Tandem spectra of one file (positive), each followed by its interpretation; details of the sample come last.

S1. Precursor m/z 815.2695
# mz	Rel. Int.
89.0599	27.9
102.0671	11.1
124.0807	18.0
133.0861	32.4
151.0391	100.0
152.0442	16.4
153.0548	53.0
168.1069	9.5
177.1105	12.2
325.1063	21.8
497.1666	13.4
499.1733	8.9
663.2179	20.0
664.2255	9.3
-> Low-mass fragments fit 153.0548 C8H9O3+, 133.0861 C6H13O3+, 89.0599 C4H9O2+. It comes off at 3.9 min.

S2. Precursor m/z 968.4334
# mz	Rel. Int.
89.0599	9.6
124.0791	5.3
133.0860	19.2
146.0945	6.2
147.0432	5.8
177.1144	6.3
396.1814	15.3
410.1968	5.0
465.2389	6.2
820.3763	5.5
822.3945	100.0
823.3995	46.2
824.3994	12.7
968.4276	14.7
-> Low-mass fragments fit 133.0860 C6H13O3+, 89.0599 C4H9O2+. It comes off at 3.8 min.

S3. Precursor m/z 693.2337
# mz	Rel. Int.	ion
73.0298	19.3
80.0551	16.9
89.0596	76.6
102.0678	44.1
124.0818	55.9
133.0859	97.3
144.0775	35.0
146.0953	22.7
151.0392	100.0	C8H7O3+
155.1005	13.8
166.0894	42.5
177.1118	60.7
188.1051	17.7
254.1447	15.4
-> Ion formula probably C40H37O11+. It comes off at 4.0 min.

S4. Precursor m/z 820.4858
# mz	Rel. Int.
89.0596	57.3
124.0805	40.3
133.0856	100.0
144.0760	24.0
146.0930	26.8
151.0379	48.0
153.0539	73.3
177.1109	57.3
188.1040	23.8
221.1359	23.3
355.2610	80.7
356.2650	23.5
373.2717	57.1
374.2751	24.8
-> Low-mass fragments fit 89.0596 C4H9O2+. It comes off at 3.6 min.

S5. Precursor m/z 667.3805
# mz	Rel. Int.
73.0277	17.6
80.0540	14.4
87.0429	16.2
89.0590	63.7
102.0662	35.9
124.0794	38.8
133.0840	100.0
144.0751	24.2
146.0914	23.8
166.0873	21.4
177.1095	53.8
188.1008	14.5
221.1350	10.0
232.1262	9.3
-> Low-mass fragments fit 102.0662 C3H8N3O+. It comes off at 3.6 min.

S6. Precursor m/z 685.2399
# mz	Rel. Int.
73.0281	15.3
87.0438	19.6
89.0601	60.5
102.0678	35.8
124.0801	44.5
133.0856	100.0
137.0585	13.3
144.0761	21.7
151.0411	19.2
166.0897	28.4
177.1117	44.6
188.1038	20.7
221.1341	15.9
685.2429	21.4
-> Low-mass fragments fit 89.0601 C4H9O2+, 87.0438 C4H7O2+, 73.0281 C3H5O2+. It comes off at 4.1 min.

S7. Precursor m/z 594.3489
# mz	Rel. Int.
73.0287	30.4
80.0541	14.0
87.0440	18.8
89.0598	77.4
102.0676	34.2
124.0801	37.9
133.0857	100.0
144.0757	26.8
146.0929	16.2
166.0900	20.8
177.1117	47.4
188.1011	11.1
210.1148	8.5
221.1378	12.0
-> Low-mass fragments fit 89.0598 C4H9O2+, 87.0440 C4H7O2+, 73.0287 C3H5O2+. It comes off at 3.6 min.

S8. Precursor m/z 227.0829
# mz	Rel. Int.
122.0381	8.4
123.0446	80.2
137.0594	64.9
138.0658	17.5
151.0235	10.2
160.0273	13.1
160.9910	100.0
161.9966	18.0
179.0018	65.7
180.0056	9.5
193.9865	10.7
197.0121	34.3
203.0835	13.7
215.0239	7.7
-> Low-mass fragments fit 123.0446 C7H7O2+. It comes off at 4.4 min.

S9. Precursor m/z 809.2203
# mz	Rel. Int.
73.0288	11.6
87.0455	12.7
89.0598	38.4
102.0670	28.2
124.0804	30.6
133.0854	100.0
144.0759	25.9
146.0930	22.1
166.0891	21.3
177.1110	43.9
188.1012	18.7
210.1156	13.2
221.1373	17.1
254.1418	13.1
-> Low-mass fragments fit 89.0598 C4H9O2+, 73.0288 C3H5O2+. It comes off at 3.6 min.

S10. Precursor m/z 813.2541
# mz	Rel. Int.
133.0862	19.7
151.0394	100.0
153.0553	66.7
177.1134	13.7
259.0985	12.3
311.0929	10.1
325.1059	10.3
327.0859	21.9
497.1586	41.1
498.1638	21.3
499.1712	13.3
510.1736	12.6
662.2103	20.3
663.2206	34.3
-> Low-mass fragments fit 153.0553 C8H9O3+, 133.0862 C6H13O3+. It comes off at 4.0 min.

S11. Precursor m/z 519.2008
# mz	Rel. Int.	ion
89.0602	13.9
102.0675	6.8
133.0845	10.7
151.0383	20.4	C8H7O3+
174.0729	5.1
175.0757	7.2	C11H11O2+
201.0903	5.0	C13H13O2+
205.0854	9.0	C12H13O3+
233.0807	100.0	C13H13O4+
234.0823	9.7
311.1252	5.4
349.1453	6.7	C22H21O4+
473.1977	25.2	C29H29O6+ (CH2O2 lost)
474.1985	5.0
-> Ion formula probably C30H31O8+. It comes off at 3.8 min.

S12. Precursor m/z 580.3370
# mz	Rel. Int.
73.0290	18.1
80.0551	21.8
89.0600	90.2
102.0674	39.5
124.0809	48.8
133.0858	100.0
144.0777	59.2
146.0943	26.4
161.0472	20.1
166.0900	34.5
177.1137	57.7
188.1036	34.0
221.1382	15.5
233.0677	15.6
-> Low-mass fragments fit 133.0858 C6H13O3+, 89.0600 C4H9O2+, 73.0290 C3H5O2+. It comes off at 4.0 min.

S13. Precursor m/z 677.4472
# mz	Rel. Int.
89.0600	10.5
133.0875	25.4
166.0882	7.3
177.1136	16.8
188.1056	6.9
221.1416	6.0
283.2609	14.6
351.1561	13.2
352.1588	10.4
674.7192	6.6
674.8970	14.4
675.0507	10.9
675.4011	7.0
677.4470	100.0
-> Low-mass fragments fit 89.0600 C4H9O2+. It comes off at 5.9 min.

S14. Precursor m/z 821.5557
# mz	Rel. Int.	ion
133.0848	1.4
321.1544	1.7	C14H25O8+
355.2640	3.2	C24H35O2+
413.2682	4.8
414.2653	1.5
421.2353	4.8	C25H34NaO4+
431.2739	2.7	C33H35+
821.5541	100.0	C48H78NaO9+ precursor
-> [M+Na]+ of C48H78O9; a weak lead is CC(CCC(=O)OC1CCC2(C)C(C1)CC(O)C1C2CC(O)C2(C)C(C(C)CCC(=O)O)CCC12)C1CCC2C3C(O)CC4CC(O)CCC4(C)C3CC(O)C12C or something close to it. Another ion of the same compound would help confirm this. It comes off at 5.2 min.

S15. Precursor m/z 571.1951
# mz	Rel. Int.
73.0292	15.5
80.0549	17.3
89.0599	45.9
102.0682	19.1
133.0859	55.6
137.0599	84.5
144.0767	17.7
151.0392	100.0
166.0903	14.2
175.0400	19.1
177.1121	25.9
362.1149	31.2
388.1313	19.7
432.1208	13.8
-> Low-mass fragments fit 144.0767 C5H10N3O2+, 133.0859 C6H13O3+, 89.0599 C4H9O2+. It comes off at 3.9 min.

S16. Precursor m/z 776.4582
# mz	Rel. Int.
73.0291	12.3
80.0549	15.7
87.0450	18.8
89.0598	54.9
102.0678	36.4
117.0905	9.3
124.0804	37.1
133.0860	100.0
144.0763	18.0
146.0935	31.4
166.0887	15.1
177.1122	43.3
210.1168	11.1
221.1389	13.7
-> Low-mass fragments fit 144.0763 C5H10N3O2+, 133.0860 C6H13O3+, 89.0598 C4H9O2+, 73.0291 C3H5O2+. It comes off at 3.8 min.

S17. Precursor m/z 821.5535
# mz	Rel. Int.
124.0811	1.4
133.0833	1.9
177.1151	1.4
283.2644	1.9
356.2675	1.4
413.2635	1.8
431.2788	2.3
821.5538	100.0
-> Ion formula probably C48H78NaO9+. Another ion of the same compound would help confirm this. It comes off at 5.9 min.

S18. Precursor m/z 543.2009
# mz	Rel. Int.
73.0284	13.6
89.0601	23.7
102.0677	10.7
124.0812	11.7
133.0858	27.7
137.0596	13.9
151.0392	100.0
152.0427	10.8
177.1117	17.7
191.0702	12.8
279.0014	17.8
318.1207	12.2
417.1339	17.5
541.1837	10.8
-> Low-mass fragments fit 133.0858 C6H13O3+, 89.0601 C4H9O2+, 73.0284 C3H5O2+. It comes off at 3.8 min.

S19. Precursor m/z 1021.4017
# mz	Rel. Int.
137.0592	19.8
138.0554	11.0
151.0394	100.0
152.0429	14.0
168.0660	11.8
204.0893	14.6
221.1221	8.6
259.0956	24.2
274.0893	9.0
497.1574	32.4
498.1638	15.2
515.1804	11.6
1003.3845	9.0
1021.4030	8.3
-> Low-mass fragments fit 168.0660 C8H10NO3+, 138.0554 C7H8NO2+. It comes off at 4.5 min.

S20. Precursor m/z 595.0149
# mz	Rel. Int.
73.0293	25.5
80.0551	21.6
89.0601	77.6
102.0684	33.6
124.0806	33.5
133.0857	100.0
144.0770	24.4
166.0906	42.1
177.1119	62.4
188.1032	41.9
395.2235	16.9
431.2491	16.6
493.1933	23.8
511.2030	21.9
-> Low-mass fragments fit 144.0770 C5H10N3O2+, 89.0601 C4H9O2+. It comes off at 3.9 min.

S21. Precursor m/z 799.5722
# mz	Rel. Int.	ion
245.1541	3.7
337.2523	4.6	C24H33O+
353.2478	2.1
355.2637	100.0	C24H35O2+
356.2670	27.2
357.2700	3.5
373.2746	10.4	C24H37O3+
374.2780	3.0
709.5195	2.4
727.5294	4.2	C48H71O5+ (H8O4 lost)
728.5289	2.5
745.5405	2.7
-> [M+H]+ of C48H78O9; a weak lead is CC(CCC(=O)OC1CCC2(C)C(C1)CC(O)C1C2CC(O)C2(C)C(C(C)CCC(=O)O)CCC12)C1CCC2C3C(O)CC4CC(O)CCC4(C)C3CC(O)C12C or something close to it. It comes off at 5.2 min.
Possible structures for C48H78O9 [M+H]+ (probability): CC(CCC(=O)OC1CCC2(C)C(C1)CC(O)C1C2CC(O)C2(C)C(C(C)CCC(=O)O)CCC12)C1CCC2C3C(O)CC4CC(O)CCC4(C)C3CC(O)C12C: 22% | CC(CCC(=O)OC(=O)CCC(C)C1CCC2C3C(O)CC4CC(O)CCC4(C)C3CC(O)C12C)C1CCC2C3C(O)CC4CC(O)CCC4(C)C3CC(O)C12C: 22% | other: 56%

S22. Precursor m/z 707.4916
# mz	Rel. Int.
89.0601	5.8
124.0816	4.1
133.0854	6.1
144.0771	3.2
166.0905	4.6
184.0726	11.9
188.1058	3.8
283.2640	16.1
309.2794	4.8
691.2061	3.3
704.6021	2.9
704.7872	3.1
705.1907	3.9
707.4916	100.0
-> Low-mass fragments fit 144.0771 C5H10N3O2+, 89.0601 C4H9O2+. It comes off at 6.0 min.

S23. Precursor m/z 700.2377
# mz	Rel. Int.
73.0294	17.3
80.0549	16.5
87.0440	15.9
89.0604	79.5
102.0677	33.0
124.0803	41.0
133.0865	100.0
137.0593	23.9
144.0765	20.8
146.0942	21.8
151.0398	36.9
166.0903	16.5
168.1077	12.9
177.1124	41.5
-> Low-mass fragments fit 144.0765 C5H10N3O2+, 133.0865 C6H13O3+, 89.0604 C4H9O2+, 87.0440 C4H7O2+. It comes off at 3.9 min.

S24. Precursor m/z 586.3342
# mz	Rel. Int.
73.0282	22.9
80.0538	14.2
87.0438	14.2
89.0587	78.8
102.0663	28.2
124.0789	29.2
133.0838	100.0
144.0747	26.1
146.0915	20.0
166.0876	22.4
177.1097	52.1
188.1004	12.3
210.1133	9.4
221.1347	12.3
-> Low-mass fragments fit 102.0663 C3H8N3O+, 87.0438 C4H7O2+, 73.0282 C3H5O2+. It comes off at 3.5 min.

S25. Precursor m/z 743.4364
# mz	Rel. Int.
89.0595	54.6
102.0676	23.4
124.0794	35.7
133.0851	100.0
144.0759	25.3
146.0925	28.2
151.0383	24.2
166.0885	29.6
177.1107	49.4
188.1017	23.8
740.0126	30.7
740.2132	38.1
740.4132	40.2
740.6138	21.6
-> Low-mass fragments fit 146.0925 C5H12N3O2+, 89.0595 C4H9O2+. It comes off at 3.5 min.

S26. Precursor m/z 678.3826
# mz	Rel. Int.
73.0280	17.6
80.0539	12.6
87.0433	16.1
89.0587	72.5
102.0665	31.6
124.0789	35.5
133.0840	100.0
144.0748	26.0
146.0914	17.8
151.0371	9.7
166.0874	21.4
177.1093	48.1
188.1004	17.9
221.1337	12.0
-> Low-mass fragments fit 102.0665 C3H8N3O+, 73.0280 C3H5O2+. It comes off at 3.5 min.

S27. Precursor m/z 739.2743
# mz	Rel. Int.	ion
80.0546	13.9
87.0450	19.3	C4H7O2+
89.0600	46.3	C4H9O2+
102.0672	15.3
124.0795	13.3
133.0862	52.5	C6H13O3+
137.0589	19.5	C8H9O2+
144.0776	20.6
151.0395	100.0	C8H7O3+
166.0921	15.7
177.1125	34.5	C8H17O4+
231.0654	36.1	C13H11O4+
447.1447	16.0	C26H23O7+
739.2754	38.3	C40H44NaO12+ precursor
-> Ion formula probably C40H44NaO12+. This spectrum alone may not be enough to confirm it. It comes off at 4.0 min.
Possible structures for C20H22O6 [2M+Na]+ (probability): pinoresinol, COc1cc(C2OCC3C(c4ccc(O)c(OC)c4)OCC23)ccc1O: 18% | other: 82%

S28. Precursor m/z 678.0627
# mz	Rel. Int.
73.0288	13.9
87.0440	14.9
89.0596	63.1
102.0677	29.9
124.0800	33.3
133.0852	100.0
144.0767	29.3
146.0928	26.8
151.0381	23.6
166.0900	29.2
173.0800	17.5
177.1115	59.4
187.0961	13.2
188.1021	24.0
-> Low-mass fragments fit 146.0928 C5H12N3O2+, 144.0767 C5H10N3O2+, 89.0596 C4H9O2+, 87.0440 C4H7O2+, 73.0288 C3H5O2+. It comes off at 3.6 min.

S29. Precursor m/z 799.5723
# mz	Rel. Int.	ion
245.1538	3.7
247.1714	2.3
337.2535	4.3	C24H33O+
353.2461	3.3
355.2636	100.0	C24H35O2+
356.2670	27.8
357.2726	3.8
373.2744	11.7	C24H37O3+
374.2780	2.8
709.5225	4.6	C48H69O4+ (H10O5 lost)
710.5203	2.9
727.5280	8.0	C48H71O5+ (H8O4 lost)
728.5311	4.9
745.5398	3.6
-> [M+H]+ of C48H78O9; a weak lead is CC(CCC(=O)OC1CCC2(C)C(C1)CC(O)C1C2CC(O)C2(C)C(C(C)CCC(=O)O)CCC12)C1CCC2C3C(O)CC4CC(O)CCC4(C)C3CC(O)C12C or something close to it. It comes off at 5.9 min.
Possible structures for C48H78O9 [M+H]+ (probability): CC(CCC(=O)OC1CCC2(C)C(C1)CC(O)C1C2CC(O)C2(C)C(C(C)CCC(=O)O)CCC12)C1CCC2C3C(O)CC4CC(O)CCC4(C)C3CC(O)C12C: 25% | CC(CCC(=O)OC(=O)CCC(C)C1CCC2C3C(O)CC4CC(O)CCC4(C)C3CC(O)C12C)C1CCC2C3C(O)CC4CC(O)CCC4(C)C3CC(O)C12C: 25% | other: 50%
